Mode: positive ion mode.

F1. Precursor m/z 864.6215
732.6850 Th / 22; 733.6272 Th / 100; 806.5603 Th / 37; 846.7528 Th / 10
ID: Ion formula probably C46H88NO13+. What was isolated is the M+2 isotope of that ion. RT = 1109 s

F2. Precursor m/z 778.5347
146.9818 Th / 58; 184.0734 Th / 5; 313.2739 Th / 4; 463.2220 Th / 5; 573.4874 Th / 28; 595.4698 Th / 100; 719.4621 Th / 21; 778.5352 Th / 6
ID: Ion formula probably C42H78NNaO8P+. Class: Glycerophospholipids. (p = 0.51). RT = 1080 s.
Fragment ions: m/z 146.9818 C2H5NaO4P+ | m/z 313.2739 C19H37O3+ | m/z 463.2220 C23H37NaO6P+ | m/z 719.4621 C39H69NaO8P+ (C3H9N lost) | m/z 778.5352 precursor

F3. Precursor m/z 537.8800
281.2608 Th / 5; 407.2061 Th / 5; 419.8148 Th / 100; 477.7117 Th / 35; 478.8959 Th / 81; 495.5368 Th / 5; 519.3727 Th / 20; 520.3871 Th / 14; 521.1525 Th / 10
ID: Likely inorganic or metal-containing ion. This scan alone may not settle the call. (p = 0.78). RT = 1073 s

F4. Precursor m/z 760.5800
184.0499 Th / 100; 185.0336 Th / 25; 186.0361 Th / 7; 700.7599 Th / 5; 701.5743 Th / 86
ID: A weak lead: PC 34:1, C42H82NO8P, [M+H]+. Another ion of the same compound would help confirm this. (p = 0.61). RT = 1122 s

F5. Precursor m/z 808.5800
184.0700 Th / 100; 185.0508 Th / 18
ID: Ion formula probably C44H84NNaO8P+. (p = 0.53). RT = 1100 s

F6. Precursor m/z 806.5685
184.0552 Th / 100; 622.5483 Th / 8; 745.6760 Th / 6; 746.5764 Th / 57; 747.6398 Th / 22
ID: Ion formula probably C46H81NO8P+. Some main peaks are unassigned, so the spectrum may be mixed. RT = 1078 s

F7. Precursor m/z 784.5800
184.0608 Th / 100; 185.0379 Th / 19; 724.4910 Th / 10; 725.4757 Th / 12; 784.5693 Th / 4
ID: Ion formula probably C44H83NO8P+. This scan alone may not settle the call. (p = 0.55). RT = 1083 s.
Fragment ions: m/z 184.0608 C8H10NO4+

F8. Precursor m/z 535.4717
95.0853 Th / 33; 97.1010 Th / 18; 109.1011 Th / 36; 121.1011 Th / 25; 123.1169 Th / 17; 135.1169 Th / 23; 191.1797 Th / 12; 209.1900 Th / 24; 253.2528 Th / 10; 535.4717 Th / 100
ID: Ion formula probably C34H63O4+. RT = 1087 s.
Fragment ions: m/z 95.0853 C7H11+ | m/z 97.1010 C7H13+ | m/z 109.1011 C8H13+ | m/z 121.1011 C9H13+ | m/z 123.1169 C9H15+ | m/z 135.1169 C10H15+ | m/z 191.1797 C14H23+ | m/z 209.1900 C14H25O+ | m/z 253.2528 C17H33O+ | m/z 535.4717 precursor

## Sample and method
Species: Homo sapiens
Instrument: LTQ Velos ETD
Study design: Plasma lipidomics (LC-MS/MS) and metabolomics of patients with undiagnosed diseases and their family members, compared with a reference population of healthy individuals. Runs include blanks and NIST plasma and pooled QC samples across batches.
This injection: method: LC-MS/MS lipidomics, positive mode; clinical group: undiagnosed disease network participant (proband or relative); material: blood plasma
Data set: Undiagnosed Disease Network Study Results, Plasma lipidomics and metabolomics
